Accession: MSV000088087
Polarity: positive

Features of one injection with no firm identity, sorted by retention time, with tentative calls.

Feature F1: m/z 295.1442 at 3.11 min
80.948	22
83.086	23
90.977	154
91.054	67	C7H7+
91.888	57
130.065	999	C9H8N+
131.069	105
152.071	21
158.964	98
163.889	23
194.137	21
218.097	340	C16H12N+ loss of C2H7NO2
219.100	57
226.951	26
232.113	65	C17H14N+ loss of CH5NO2
233.117	28
243.909	21
278.118	465	C18H16NO2+ loss of NH3
279.121	106
Call: Tentative composition C18H19N2O2+.

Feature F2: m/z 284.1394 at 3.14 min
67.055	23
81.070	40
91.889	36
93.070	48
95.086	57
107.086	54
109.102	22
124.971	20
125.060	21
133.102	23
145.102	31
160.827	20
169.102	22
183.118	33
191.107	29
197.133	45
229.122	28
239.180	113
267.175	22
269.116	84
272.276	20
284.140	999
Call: Fragments with one fitting formula: 169.102 C13H13+, 145.102 C11H13+, 133.102 C10H13+, 125.060 C7H9O2+, 109.102 C8H13+, 107.086 C8H11+, 95.086 C7H11+, 93.070 C7H9+, 81.070 C6H9+, 67.055 C5H7+.

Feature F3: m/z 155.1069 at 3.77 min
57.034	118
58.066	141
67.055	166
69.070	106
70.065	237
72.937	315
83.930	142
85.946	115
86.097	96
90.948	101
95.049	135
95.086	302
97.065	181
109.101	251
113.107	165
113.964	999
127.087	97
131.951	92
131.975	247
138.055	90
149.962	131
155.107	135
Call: Neutral losses: CH2O2 to 109.101, C2H4O2 to 95.086. Fragments with one fitting formula: 127.087 C6H11N2O+, 113.107 C6H13N2+, 109.101 C8H13+, 97.065 C6H9O+, 95.086 C7H11+, 95.049 C6H7O+, 86.097 C5H12N+, 69.070 C5H9+, 67.055 C5H7+, 57.034 C3H5O+.

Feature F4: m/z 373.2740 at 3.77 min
81.070	70	C6H9+
90.977	412
91.889	125
93.070	99	C7H9+
101.060	73	C5H9O2+
105.070	81	C8H9+
107.086	107	C8H11+
119.086	82	C9H11+
131.086	87	C10H11+
133.102	135	C10H13+
135.117	69	C10H15+
159.117	126	C12H15+
161.133	70	C12H17+
182.854	68
199.149	115	C15H19+
205.917	69
213.164	97	C16H21+
236.907	76
261.184	136
355.263	999	C24H35O2+ loss of H2O
356.267	266
373.274	249	C24H37O3+ precursor
Call: [M+H-2H2O]+ of C24H40O5; probably cholic acid, CC(CCC(=O)O)C1CCC2C3C(O)CC4CC(O)CCC4(C)C3CC(O)C12C or a near isomer. Class: Steroids and steroid derivatives.
Ranked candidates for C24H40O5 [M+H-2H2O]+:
cholic acid, CC(CCC(=O)O)C1CCC2C3C(O)CC4CC(O)CCC4(C)C3CC(O)C12C, p=12%
Cygnocholic acid, CC(CCC(=O)O)C1CC(O)C2C3C(O)CC4CC(O)CCC4(C)C3CCC12C, p=3%
something else, p=85%

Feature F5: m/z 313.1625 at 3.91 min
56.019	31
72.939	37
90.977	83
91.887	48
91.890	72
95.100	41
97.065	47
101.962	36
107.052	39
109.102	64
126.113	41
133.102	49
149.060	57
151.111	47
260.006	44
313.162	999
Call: Composition C14H26NaO6+; not identified further. This ion alone may not settle the call.

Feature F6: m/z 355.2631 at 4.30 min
81.070	102	C6H9+
90.977	161
93.070	76	C7H9+
95.086	98	C7H11+
105.070	101	C8H9+
107.086	140	C8H11+
119.086	149	C9H11+
121.101	82	C9H13+
133.102	121	C10H13+
135.117	83	C10H15+
145.101	134	C11H13+
147.117	136	C11H15+
159.117	147	C12H15+
161.132	88	C12H17+
185.133	65	C14H17+
199.148	94	C15H19+
211.148	66	C16H19+
213.164	161	C16H21+
220.934	84
227.180	89	C17H23+
245.154	75	C16H21O2+
355.263	999	C24H35O2+ precursor
Call: Composition C24H35O2+; not identified further. Class: Steroids and steroid derivatives. Possibly formed in the source.

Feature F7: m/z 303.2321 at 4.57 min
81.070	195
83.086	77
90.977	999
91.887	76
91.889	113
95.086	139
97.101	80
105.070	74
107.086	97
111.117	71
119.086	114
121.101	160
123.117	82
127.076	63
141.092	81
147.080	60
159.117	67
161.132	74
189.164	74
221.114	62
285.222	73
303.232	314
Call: Composition C20H31O2+; not identified further. Much of the strong signal is not assigned to this ion.

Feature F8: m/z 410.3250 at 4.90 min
81.070	118	C6H9+
84.081	86
95.085	121	C7H11+
107.086	87	C8H11+
121.101	120	C9H13+
133.102	76	C10H13+
135.117	163	C10H15+
147.117	130	C11H15+
149.133	90	C11H17+
161.133	127	C12H17+
175.148	116	C13H19+
195.138	104	C12H19O2+
215.179	193	C16H23+
221.153	119	C14H21O2+
238.253	83	C16H32N+
243.211	86
261.185	80
275.201	79
321.258	86	C24H33+ loss of H11NO4
339.268	103	C24H35O+ loss of H9NO3
357.279	999	C24H37O2+ loss of 2 H2O + NH3
358.282	366
Call: [M+NH4]+ of C24H40O4; probably Deoxycholic acid, CC(CCC(=O)O)C1CCC2C3CCC4CC(O)CCC4(C)C3CC(O)C12C or a near isomer.
Ranked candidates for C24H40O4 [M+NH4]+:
Deoxycholic acid, CC(CCC(=O)O)C1CCC2C3CCC4CC(O)CCC4(C)C3CC(O)C12C, p=41%
Hyodeoxycholic acid, CC(CCC(=O)O)C1CCC2C3CC(O)C4CC(O)CCC4(C)C3CCC12C, p=8%
ChenoDeoxyCholic acid, CC(CCC(=O)O)C1CCC2C3C(O)CC4CC(O)CCC4(C)C3CCC12C, p=8%
CC(CCC(=O)O)C1CCC2C3CCC4CC(O)CCC4(C)C3C(O)CC12C, p=4%
11beta,12beta-Dihydroxy-5beta-cholan-24-oic Acid, CC(CCC(=O)O)C1CCC2C3CCC4CCCCC4(C)C3C(O)C(O)C12C, p=4%
something else, p=35%

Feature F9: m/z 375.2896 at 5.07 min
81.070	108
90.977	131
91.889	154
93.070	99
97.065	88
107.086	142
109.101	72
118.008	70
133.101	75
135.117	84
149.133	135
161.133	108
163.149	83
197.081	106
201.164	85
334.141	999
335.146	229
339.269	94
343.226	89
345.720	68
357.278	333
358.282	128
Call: Composition C24H39O3+; not identified further. Much of the strong signal is not assigned to this ion.

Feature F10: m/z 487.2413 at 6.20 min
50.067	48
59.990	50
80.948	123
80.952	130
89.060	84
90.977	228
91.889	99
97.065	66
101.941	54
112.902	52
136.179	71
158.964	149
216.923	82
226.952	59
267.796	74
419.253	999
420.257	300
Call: Fragments with one fitting formula: 97.065 C6H9O+, 89.060 C4H9O2+.

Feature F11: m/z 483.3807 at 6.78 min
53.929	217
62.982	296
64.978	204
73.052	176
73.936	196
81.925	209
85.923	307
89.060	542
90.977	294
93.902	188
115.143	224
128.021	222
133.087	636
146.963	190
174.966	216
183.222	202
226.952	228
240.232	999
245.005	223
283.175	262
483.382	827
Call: Fragments with one fitting formula: 133.087 C6H13O3+, 89.060 C4H9O2+.

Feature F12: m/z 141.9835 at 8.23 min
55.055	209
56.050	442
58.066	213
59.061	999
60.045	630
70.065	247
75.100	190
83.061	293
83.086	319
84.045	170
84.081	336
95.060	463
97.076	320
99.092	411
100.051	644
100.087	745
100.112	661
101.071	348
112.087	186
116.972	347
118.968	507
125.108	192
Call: No confident match or formula.

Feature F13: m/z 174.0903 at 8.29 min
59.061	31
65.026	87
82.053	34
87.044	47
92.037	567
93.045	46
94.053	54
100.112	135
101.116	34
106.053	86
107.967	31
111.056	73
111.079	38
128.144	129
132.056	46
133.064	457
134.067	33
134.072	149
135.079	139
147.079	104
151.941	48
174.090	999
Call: Neutral losses: HCN to 147.079. Fragments with one fitting formula: 134.072 C7H8N3+, 132.056 C7H6N3+, 100.112 C6H14N+.

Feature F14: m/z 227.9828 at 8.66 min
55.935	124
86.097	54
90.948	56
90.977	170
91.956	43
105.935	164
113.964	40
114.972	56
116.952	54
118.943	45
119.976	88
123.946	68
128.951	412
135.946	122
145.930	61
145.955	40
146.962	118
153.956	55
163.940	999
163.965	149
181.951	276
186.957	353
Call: Likely inorganic or metal-containing ion.

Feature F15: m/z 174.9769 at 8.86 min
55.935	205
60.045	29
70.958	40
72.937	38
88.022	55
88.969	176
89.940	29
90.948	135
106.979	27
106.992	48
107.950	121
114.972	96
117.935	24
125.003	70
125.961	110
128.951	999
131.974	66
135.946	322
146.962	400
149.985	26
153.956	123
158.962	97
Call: Likely inorganic or metal-containing ion.
